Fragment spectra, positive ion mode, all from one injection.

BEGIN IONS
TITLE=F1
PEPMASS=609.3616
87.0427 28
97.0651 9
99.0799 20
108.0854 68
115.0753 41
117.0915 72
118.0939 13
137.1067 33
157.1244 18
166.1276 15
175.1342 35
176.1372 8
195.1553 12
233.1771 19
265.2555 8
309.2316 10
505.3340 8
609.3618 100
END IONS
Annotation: Small ions: 115.0753 C6H11O2+, 97.0651 C6H9O+. Formula: undetermined. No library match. Retention time: 9.6 min.

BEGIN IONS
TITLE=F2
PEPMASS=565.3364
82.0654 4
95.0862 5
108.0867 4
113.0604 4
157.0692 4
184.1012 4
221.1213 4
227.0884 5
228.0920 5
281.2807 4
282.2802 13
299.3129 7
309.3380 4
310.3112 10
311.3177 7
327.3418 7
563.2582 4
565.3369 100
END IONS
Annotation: Small ions: 82.0654 C5H8N+. Formula: undetermined. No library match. Retention time: 9.4 min.

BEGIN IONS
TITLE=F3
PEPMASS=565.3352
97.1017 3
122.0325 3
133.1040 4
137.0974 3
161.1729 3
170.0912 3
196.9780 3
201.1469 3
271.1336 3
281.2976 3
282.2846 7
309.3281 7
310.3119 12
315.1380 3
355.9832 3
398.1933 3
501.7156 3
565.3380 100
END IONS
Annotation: Small ions: 97.1017 C7H13+. Formula: undetermined. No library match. Retention time: 9.4 min.

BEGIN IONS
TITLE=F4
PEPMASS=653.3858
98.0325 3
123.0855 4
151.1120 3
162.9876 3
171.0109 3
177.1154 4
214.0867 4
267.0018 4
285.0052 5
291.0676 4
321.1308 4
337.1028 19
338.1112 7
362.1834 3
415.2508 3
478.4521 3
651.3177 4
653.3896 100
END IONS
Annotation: Small ions: 151.1120 C10H15O+. Formula: undetermined. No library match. Retention time: 9.5 min.

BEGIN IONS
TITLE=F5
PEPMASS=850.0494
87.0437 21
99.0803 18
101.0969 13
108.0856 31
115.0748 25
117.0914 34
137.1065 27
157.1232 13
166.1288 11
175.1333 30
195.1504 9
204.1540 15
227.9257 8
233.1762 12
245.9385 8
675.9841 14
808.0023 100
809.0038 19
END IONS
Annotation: Precursor loses C3H6 to 808.0023. Small ions: 117.0914 C6H13O2+, 99.0803 C6H11O+, 87.0437 C4H7O2+. Formula: undetermined. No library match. Retention time: 9.2 min.

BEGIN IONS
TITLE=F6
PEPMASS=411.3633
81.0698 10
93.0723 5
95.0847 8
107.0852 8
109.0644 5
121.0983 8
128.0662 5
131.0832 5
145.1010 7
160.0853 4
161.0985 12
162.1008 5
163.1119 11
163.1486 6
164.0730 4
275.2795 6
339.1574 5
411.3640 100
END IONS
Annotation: Ion formula probably C29H47O+. Retention time: 9.5 min.

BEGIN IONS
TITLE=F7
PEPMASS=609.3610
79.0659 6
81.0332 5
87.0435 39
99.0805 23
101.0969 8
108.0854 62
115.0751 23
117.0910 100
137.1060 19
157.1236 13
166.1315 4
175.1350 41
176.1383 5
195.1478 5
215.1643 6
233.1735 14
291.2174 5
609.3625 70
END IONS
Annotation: Small ions: 117.0910 C6H13O2+, 115.0751 C6H11O2+, 99.0805 C6H11O+. Formula: undetermined. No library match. Retention time: 9.6 min.

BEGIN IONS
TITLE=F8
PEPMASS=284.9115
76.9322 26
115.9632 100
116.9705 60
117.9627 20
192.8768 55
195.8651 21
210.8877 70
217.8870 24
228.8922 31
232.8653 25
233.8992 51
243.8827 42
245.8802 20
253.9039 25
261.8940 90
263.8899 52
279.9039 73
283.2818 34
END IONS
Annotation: Likely inorganic or metal-containing ion. (p = 0.65). Retention time: 9.2 min.

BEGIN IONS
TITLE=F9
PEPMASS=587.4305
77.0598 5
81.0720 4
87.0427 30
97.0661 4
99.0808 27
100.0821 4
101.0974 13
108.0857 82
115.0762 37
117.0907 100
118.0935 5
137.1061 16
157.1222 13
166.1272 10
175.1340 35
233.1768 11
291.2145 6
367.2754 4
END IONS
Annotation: Small ions: 157.1222 C9H17O2+, 117.0907 C6H13O2+, 99.0808 C6H11O+. Formula: undetermined. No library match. Retention time: 9.3 min.

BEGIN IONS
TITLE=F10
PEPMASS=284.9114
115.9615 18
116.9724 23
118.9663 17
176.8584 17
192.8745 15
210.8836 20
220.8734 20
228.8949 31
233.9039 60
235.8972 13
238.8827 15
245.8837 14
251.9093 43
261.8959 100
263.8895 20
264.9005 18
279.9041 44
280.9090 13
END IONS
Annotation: Likely inorganic or metal-containing ion. (p = 0.65). Retention time: 9.3 min.

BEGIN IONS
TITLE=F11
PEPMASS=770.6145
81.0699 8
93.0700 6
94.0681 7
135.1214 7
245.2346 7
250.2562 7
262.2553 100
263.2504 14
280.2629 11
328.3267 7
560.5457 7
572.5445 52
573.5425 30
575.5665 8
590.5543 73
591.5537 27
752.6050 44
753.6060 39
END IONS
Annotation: The ion is C44H84NO9+. This scan alone may not settle the call. Retention time: 9.4 min.

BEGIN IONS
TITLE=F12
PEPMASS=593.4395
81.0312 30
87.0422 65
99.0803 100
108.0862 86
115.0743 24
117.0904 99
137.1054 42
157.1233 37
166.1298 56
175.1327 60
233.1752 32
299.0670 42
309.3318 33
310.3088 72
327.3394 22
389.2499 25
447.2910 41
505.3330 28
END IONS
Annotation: Ion formula probably C33H62NaO7+. This spectrum alone may not be enough to confirm it. Much of the strong signal is not assigned to this ion. Retention time: 9.4 min.

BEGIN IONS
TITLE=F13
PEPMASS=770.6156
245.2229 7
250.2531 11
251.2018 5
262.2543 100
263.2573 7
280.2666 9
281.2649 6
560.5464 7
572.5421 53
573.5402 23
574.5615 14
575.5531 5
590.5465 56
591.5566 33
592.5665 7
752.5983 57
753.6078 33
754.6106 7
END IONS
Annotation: The ion is C44H84NO9+. This scan alone may not settle the call. Retention time: 9.4 min.

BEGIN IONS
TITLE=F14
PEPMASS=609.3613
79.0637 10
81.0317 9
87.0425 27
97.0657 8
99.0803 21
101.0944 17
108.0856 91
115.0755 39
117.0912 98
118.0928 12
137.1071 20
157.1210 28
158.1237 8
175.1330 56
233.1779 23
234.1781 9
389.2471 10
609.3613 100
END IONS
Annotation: Small ions: 137.1071 C8H13N2+, 117.0912 C6H13O2+, 115.0755 C6H11O2+, 99.0803 C6H11O+. Formula: undetermined. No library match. Retention time: 9.6 min.

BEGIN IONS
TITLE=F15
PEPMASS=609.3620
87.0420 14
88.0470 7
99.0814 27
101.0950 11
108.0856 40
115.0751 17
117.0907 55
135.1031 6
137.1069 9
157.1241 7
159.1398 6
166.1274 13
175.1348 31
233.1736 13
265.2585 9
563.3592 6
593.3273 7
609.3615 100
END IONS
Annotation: Small ions: 137.1069 C8H13N2+, 117.0907 C6H13O2+, 115.0751 C6H11O2+. Formula: undetermined. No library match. Retention time: 9.5 min.

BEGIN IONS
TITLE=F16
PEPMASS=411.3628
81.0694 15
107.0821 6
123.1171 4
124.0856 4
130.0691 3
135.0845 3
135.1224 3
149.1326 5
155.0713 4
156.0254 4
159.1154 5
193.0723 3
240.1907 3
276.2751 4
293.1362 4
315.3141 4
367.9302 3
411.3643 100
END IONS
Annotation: Ion formula probably C29H47O+. Retention time: 9.6 min.

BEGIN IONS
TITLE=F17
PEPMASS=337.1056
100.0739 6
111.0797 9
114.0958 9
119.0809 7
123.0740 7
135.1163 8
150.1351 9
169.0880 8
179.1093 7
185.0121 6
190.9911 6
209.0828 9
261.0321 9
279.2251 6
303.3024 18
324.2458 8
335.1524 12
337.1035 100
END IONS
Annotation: Ion formula probably C18H18NaO5+. This scan alone may not settle the call. Retention time: 9.6 min.

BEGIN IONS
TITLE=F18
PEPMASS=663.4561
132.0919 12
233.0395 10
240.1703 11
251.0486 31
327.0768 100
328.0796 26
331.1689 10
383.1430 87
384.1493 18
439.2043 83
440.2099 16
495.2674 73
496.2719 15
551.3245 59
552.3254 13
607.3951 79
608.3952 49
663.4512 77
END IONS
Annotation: The ion is C42H64O4P+. This scan alone may not settle the call. Retention time: 9.1 min.

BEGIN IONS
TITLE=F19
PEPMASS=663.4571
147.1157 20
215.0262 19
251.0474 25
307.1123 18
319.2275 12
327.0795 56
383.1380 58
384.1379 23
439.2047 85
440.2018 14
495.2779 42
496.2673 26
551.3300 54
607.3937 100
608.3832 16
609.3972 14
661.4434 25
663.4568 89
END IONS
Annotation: The ion is C42H64O4P+. This scan alone may not settle the call. Retention time: 9.1 min.

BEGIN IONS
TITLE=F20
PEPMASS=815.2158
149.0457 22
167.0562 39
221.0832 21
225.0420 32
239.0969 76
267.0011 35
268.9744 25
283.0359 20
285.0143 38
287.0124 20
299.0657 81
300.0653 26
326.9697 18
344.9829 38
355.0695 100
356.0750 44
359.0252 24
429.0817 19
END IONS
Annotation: Likely siloxane background ion. (p = 0.95). Retention time: 9.4 min.

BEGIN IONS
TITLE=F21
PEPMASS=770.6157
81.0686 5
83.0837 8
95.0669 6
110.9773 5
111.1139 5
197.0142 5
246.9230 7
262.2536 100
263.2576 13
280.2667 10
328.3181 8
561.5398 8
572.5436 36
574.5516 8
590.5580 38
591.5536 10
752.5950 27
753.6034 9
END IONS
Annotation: The ion is C44H84NO9+. This scan alone may not settle the call. Retention time: 9.4 min.

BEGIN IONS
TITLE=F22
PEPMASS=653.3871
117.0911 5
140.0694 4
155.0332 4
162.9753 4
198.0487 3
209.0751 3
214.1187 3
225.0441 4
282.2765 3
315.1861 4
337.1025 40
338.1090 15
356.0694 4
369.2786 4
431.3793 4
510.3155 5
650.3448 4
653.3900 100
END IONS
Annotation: Small ions: 117.0911 C6H13O2+. Formula: undetermined. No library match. Retention time: 9.4 min.

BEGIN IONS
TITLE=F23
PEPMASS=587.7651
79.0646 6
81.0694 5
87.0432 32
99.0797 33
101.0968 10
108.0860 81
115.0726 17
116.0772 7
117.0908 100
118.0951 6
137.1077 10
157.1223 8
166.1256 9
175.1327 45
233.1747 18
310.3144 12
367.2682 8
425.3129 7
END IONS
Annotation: Small ions: 157.1223 C9H17O2+, 137.1077 C8H13N2+, 117.0908 C6H13O2+, 81.0694 C6H9+. Formula: undetermined. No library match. Retention time: 9.3 min.

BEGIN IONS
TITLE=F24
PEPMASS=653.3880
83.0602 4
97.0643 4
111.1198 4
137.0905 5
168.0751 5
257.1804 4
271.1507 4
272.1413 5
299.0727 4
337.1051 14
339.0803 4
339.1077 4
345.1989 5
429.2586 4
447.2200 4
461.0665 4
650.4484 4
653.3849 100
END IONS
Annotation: Small ions: 97.0643 C6H9O+, 83.0602 C4H7N2+. Formula: undetermined. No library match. Retention time: 9.6 min.

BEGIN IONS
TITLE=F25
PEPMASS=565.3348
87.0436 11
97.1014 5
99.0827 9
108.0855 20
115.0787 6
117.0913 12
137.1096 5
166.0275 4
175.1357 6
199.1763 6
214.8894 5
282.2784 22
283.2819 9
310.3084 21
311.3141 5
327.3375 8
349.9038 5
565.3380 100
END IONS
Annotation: Small ions: 117.0913 C6H13O2+, 97.1014 C7H13+, 87.0436 C4H7O2+. Formula: undetermined. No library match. Retention time: 9.2 min.

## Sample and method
Source: Homo sapiens
Mass spectrometer: maXis
This injection: extract: ethanol extraction; clinical group: rotavirus vaccine non-responder; recent antibiotic use: <6 months; material: stool
Data set: CMI - UVA Fecal Metabolomics 10.11.2018
